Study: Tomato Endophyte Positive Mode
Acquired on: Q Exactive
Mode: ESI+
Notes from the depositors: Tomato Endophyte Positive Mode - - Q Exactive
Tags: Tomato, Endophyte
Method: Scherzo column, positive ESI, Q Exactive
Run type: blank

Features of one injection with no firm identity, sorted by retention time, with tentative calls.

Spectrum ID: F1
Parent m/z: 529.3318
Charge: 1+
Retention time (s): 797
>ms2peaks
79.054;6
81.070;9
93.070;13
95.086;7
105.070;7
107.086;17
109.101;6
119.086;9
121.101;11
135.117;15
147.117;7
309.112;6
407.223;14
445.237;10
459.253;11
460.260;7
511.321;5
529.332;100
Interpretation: Losses from the precursor: H2O to 511.321. Candidate ion formulas, none certain: C35H45O4+, score 0.84. Assuming C35H45O4+: assigned ions: 511.321 C35H43O3+, 459.253 C30H35O4+, 445.237 C29H33O4+, 407.223 C26H31O4+, 309.112 C19H17O4+, 147.117 C11H15+, 135.117 C10H15+, 121.101 C9H13+, 119.086 C9H11+, 109.101 C8H13+, 107.086 C8H11+, 105.070 C8H9+, 95.086 C7H11+, 93.070 C7H9+, 81.070 C6H9+, 79.054 C6H7+.

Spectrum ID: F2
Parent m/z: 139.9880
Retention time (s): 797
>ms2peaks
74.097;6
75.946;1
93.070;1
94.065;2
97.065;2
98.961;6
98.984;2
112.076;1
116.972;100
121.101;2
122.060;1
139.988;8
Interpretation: Likely inorganic or metal-containing ion. Confidence 0.80.

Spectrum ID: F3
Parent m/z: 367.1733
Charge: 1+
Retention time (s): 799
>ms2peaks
81.070;28 [C6H9+]
83.086;14 [C6H11+]
93.070;13 [C7H9+]
95.086;28 [C7H11+]
105.070;11 [C8H9+]
107.086;15 [C8H11+]
109.101;31 [C8H13+]
119.086;13 [C9H11+]
123.042;30 [C5H8NaO2+]
123.081;19 [C8H11O+]
123.117;11 [C9H15+]
133.101;10 [C10H13+]
145.101;14 [C11H13+]
159.117;11 [C12H15+]
209.079;13 [C9H14NaO4+]
237.110;13 [C11H18NaO4+]
265.141;11 [C13H22NaO4+]
367.174;100 [C17H28NaO7+ precursor]
Interpretation: Ion C17H28NaO7+, likely [M+Na]+ of C17H28O7; structure open. Confidence 0.75.

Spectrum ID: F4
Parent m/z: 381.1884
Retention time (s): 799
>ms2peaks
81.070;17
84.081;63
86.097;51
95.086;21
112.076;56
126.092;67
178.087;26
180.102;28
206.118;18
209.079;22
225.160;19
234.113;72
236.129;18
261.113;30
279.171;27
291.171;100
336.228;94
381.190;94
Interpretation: By mass alone: 126.092 C7H12NO+, 112.076 C6H10NO+, 95.086 C7H11+, 86.097 C5H12N+, 84.081 C5H10N+, 81.070 C6H9+. Often a marker: 86.097 (leucine or isoleucine immonium), 84.081 (lysine or pipecolate immonium); isomers are possible.

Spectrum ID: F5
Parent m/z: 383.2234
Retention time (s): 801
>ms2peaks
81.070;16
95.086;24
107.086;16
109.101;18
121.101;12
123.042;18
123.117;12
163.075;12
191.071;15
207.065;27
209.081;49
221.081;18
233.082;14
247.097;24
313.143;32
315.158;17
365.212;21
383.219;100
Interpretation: Losses from the precursor: H2O to 365.212. Candidate ion formulas, none certain: C24H31O4+, score 0.80. Assuming C24H31O4+: peaks explained: 365.212 C24H29O3+, 315.158 C19H23O4+, 313.143 C19H21O4+, 247.097 C14H15O4+, 233.082 C13H13O4+, 221.081 C12H13O4+, 209.081 C11H13O4+, 207.065 C11H11O4+, 191.071 C11H11O3+, 163.075 C10H11O2+, 123.117 C9H15+, 121.101 C9H13+, 109.101 C8H13+, 107.086 C8H11+, 95.086 C7H11+, 81.070 C6H9+.

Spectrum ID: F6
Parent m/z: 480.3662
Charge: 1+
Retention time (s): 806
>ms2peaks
74.000;1
81.070;3 [C6H9+]
86.097;1 [C5H12N+]
95.086;2 [C7H11+]
95.917;1
97.065;2 [C6H9O+]
107.086;1 [C8H11+]
109.101;1 [C8H13+]
121.102;1 [C9H13+]
123.081;2 [C8H11O+]
257.082;7
292.225;15 [C16H31NNaO2+]
309.114;2
325.848;1
344.148;1
344.187;5
435.203;2
480.368;100 [C26H51NNaO5+ precursor]
Interpretation: Best ion formula, uncertain: C26H51NNaO5+. Confidence 0.61.

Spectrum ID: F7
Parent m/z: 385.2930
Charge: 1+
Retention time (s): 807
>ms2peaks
81.070;3 [C6H9+]
83.086;1 [C6H11+]
95.086;3 [C7H11+]
109.101;3 [C8H13+]
121.062;2
123.042;11
123.117;1 [C9H15+]
133.101;2 [C10H13+]
137.057;6
181.084;2
183.063;1
195.100;1
197.079;4
237.111;2
255.120;8
311.148;1
367.338;1
385.294;100 [C20H42NaO5+ precursor]
Interpretation: Likely 3,6,9,12-Tetraoxatetracosan-1-ol, CCCCCCCCCCCCOCCOCCOCCOCCO or a close isomer (C20H42O5, [M+Na]+). Another ion of the same compound would help confirm this. Confidence 0.84.

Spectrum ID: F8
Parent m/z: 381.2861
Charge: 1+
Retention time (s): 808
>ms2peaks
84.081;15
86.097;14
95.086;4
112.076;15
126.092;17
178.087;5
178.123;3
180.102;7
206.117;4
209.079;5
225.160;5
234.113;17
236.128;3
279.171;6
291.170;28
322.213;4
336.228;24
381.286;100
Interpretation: Losses from the precursor: C2H7N to 336.228, C3H9N to 322.213. By mass alone: 126.092 C7H12NO+, 112.076 C6H10NO+, 95.086 C7H11+, 86.097 C5H12N+, 84.081 C5H10N+. Often a marker: 86.097 (leucine or isoleucine immonium), 84.081 (lysine or pipecolate immonium); isomers are possible. Candidate ion formulas, none certain: C20H37N4O3+, score 0.10.

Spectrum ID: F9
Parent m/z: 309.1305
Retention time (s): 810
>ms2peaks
81.070;13 [C6H9+]
83.086;5 [C6H11+]
93.070;7 [C7H9+]
95.086;12 [C7H11+]
105.070;5 [C8H9+]
107.086;8 [C8H11+]
109.065;5 [C7H9O+]
109.102;11 [C8H13+]
121.102;8 [C9H13+]
123.081;11 [C8H11O+]
125.021;6 [C4H6NaO3+]
169.047;5 [C6H10NaO4+]
207.100;5 [C10H16NaO3+]
221.116;7 [C11H18NaO3+]
251.088;9 [C11H16NaO5+]
251.126;6 [C12H20NaO4+]
277.216;6
309.131;100 [C14H22NaO6+ precursor]
Interpretation: Best ion formula, uncertain: C14H22NaO6+. The call may need more than this one scan. Confidence 0.62.

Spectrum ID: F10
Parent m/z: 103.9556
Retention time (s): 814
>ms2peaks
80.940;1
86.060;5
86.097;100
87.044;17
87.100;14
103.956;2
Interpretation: Unassigned.

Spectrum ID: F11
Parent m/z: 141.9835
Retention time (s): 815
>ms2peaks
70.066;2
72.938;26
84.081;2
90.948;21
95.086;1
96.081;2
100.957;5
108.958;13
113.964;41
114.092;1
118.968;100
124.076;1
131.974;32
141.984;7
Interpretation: Likely inorganic or metal-containing ion. Confidence 0.80.

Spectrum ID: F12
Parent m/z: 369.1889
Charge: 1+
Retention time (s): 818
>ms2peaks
81.070;6 [C6H9+]
95.085;21 [C7H11+]
109.101;13 [C8H13+]
112.076;20
121.101;10 [C9H13+]
123.042;56 [C5H8NaO2+]
123.080;18 [C8H11O+]
137.058;13 [C6H10NaO2+]
168.102;12
179.105;14 [C9H16NaO2+]
181.083;21 [C8H14NaO3+]
183.063;17 [C7H12NaO4+]
197.079;16 [C8H14NaO4+]
209.079;29 [C9H14NaO4+]
237.110;25 [C11H18NaO4+]
295.152;13 [C14H24NaO5+]
324.228;16
369.189;100 [C17H30NaO7+ precursor]
Interpretation: Ion C17H30NaO7+, likely [M+Na]+ of C17H30O7; structure open. Confidence 0.71.

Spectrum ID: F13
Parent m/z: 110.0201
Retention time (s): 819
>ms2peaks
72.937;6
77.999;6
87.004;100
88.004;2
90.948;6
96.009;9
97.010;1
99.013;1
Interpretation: Likely magnesium adduct ion: MgC2H4N3O+. Confidence 0.92.

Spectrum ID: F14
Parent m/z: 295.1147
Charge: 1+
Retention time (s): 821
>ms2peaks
81.070;7 [C6H9+]
95.086;12 [C7H11+]
97.065;5 [C6H9O+]
107.086;7 [C8H11+]
109.101;10 [C8H13+]
121.101;6 [C9H13+]
123.042;11 [C5H8NaO2+]
123.080;11 [C8H11O+]
125.071;10
135.117;6 [C10H15+]
179.068;9 [C8H12NaO3+]
195.100;6 [C9H16NaO3+]
207.099;10 [C10H16NaO3+]
237.110;23 [C11H18NaO4+]
249.160;13
250.164;8
277.217;6
295.115;100 [C13H20NaO6+ precursor]
Interpretation: Best ion formula, uncertain: C13H20NaO6+. This scan alone may not settle the call. Confidence 0.78.

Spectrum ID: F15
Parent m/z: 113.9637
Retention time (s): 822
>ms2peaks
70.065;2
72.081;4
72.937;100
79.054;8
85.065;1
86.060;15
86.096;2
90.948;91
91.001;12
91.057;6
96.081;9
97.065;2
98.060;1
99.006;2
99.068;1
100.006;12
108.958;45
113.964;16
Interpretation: Likely iron adduct ion: FeC2H4NO+. Confidence 0.97.

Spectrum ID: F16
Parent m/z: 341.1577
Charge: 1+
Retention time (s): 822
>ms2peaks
81.070;7 [C6H9+]
86.060;21
95.086;11 [C7H11+]
97.065;12 [C6H9O+]
103.087;6
109.101;4 [C8H13+]
121.101;3 [C9H13+]
123.042;10 [C5H8NaO2+]
123.081;7 [C8H11O+]
137.096;3 [C9H13O+]
181.084;6 [C8H14NaO3+]
183.063;12 [C7H12NaO4+]
197.079;12 [C8H14NaO4+]
209.079;24 [C9H14NaO4+]
235.131;3 [C12H20NaO3+]
253.140;11
281.295;4
341.158;100 [C15H26NaO7+ precursor]
Interpretation: Best ion formula, uncertain: C15H26NaO7+. Another ion of the same compound would help confirm this. Confidence 0.79.

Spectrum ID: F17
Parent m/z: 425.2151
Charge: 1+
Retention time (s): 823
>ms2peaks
81.070;39 [C6H9+]
83.086;100 [C6H11+]
93.070;24 [C7H9+]
95.086;52 [C7H11+]
97.101;24 [C7H13+]
105.070;20 [C8H9+]
107.086;30 [C8H11+]
109.101;37 [C8H13+]
119.086;28 [C9H11+]
121.101;43 [C9H13+]
123.042;37 [C5H8NaO2+]
123.117;21 [C9H15+]
135.117;26 [C10H15+]
147.117;45 [C11H15+]
159.117;22 [C12H15+]
161.133;49 [C12H17+]
287.236;19
425.215;67 [C20H34NaO8+ precursor]
Interpretation: Ion C20H34NaO8+, likely [M+Na]+ of C20H34O8; structure open. This scan alone may not settle the call. Confidence 0.84.

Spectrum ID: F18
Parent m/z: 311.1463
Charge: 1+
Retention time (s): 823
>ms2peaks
81.070;18 [C6H9+]
83.086;10 [C6H11+]
93.070;15 [C7H9+]
95.086;26 [C7H11+]
97.065;11 [C6H9O+]
107.086;13 [C8H11+]
109.101;27 [C8H13+]
123.042;40 [C5H8NaO2+]
123.081;22 [C8H11O+]
123.117;14 [C9H15+]
137.058;11 [C6H10NaO2+]
181.084;13 [C8H14NaO3+]
193.084;10 [C9H14NaO3+]
195.099;11 [C9H16NaO3+]
237.110;32 [C11H18NaO4+]
253.141;21 [C12H22NaO4+]
266.138;12
311.146;100 [C14H24NaO6+ precursor]
Interpretation: Ion C14H24NaO6+, likely [M+Na]+ of C14H24O6; structure open. This scan alone may not settle the call. Confidence 0.71.

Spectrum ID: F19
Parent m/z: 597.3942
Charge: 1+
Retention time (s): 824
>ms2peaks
81.070;16 [C6H9+]
93.070;12 [C7H9+]
95.086;14 [C7H11+]
105.070;13 [C8H9+]
107.086;18 [C8H11+]
109.101;13 [C8H13+]
119.086;16 [C9H11+]
121.101;14 [C9H13+]
123.117;10 [C9H15+]
133.101;11 [C10H13+]
145.101;8 [C11H13+]
147.117;15 [C11H15+]
161.133;9 [C12H17+]
201.164;9 [C15H21+]
203.180;18 [C15H23+]
325.143;8 [C20H21O4+]
527.315;12 [C35H43O4+]
597.393;100 [C40H53O4+ precursor]
Interpretation: Best ion formula, uncertain: C40H53O4+. Confidence 0.78.

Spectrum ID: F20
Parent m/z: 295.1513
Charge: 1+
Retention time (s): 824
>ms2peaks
81.070;13 [C6H9+]
95.086;20 [C7H11+]
97.065;12 [C6H9O+]
107.086;12 [C8H11+]
109.101;24 [C8H13+]
121.102;16 [C9H13+]
123.042;27 [C5H8NaO2+]
123.081;20 [C8H11O+]
135.117;12 [C10H15+]
179.068;18 [C8H12NaO3+]
181.084;12 [C8H14NaO3+]
195.099;13 [C9H16NaO3+]
207.100;19 [C10H16NaO3+]
237.110;46 [C11H18NaO4+]
249.160;13
250.163;18
277.216;15
295.151;100 [C14H24NaO5+ precursor]
Interpretation: Best ion formula, uncertain: C14H24NaO5+. This scan alone may not settle the call. Confidence 0.75.

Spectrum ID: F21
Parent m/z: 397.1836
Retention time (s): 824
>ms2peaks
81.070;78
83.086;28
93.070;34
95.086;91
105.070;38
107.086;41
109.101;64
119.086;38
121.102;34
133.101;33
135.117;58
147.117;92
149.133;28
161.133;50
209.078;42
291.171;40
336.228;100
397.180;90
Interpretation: By mass alone: 161.133 C12H17+, 149.133 C11H17+, 147.117 C11H15+, 135.117 C10H15+, 133.101 C10H13+, 121.102 C9H13+, 119.086 C9H11+, 109.101 C8H13+, 107.086 C8H11+, 105.070 C8H9+, 95.086 C7H11+, 93.070 C7H9+, 83.086 C6H11+, 81.070 C6H9+.

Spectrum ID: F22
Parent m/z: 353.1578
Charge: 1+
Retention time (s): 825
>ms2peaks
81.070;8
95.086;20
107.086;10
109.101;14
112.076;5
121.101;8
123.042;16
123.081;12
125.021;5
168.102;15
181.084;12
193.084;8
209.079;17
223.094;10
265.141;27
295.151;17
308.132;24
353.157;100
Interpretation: By mass alone: 123.081 C8H11O+, 121.101 C9H13+, 112.076 C6H10NO+, 109.101 C8H13+, 107.086 C8H11+, 95.086 C7H11+, 81.070 C6H9+.

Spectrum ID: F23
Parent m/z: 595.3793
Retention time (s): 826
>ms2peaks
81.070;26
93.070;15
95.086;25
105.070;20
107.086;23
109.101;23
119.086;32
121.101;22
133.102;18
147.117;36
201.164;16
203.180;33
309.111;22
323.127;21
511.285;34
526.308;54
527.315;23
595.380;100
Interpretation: Losses from the precursor: C5H8 to 527.315. Candidate ion formulas, none certain: C40H51O4+, score 0.50. If right, neutral C40H50O4, [M+H]+. Assuming C40H51O4+: fragment formulas: 527.315 C35H43O4+, 511.285 C34H39O4+, 323.127 C20H19O4+, 309.111 C19H17O4+, 203.180 C15H23+, 201.164 C15H21+, 147.117 C11H15+, 133.102 C10H13+, 121.101 C9H13+, 119.086 C9H11+, 109.101 C8H13+, 107.086 C8H11+, 105.070 C8H9+, 95.086 C7H11+, 93.070 C7H9+, 81.070 C6H9+.

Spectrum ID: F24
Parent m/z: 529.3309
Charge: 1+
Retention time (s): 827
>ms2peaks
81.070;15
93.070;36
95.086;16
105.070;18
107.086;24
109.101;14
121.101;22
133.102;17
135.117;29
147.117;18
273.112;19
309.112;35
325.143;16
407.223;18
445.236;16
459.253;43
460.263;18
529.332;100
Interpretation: Candidate ion formulas, none certain: C35H45O4+, score 0.68. Assuming C35H45O4+: fragment formulas: 459.253 C30H35O4+, 445.236 C29H33O4+, 407.223 C26H31O4+, 325.143 C20H21O4+, 309.112 C19H17O4+, 273.112 C16H17O4+, 147.117 C11H15+, 135.117 C10H15+, 133.102 C10H13+, 121.101 C9H13+, 109.101 C8H13+, 107.086 C8H11+, 105.070 C8H9+, 95.086 C7H11+, 93.070 C7H9+, 81.070 C6H9+.

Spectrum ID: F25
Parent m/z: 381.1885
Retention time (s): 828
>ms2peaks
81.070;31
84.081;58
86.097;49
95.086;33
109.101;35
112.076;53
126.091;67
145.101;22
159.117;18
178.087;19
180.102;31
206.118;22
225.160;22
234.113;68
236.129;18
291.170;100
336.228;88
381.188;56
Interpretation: By mass alone: 159.117 C12H15+, 145.101 C11H13+, 126.091 C7H12NO+, 109.101 C8H13+, 95.086 C7H11+, 86.097 C5H12N+, 84.081 C5H10N+, 81.070 C6H9+. Often a marker: 86.097 (leucine or isoleucine immonium), 84.081 (lysine or pipecolate immonium); isomers are possible.
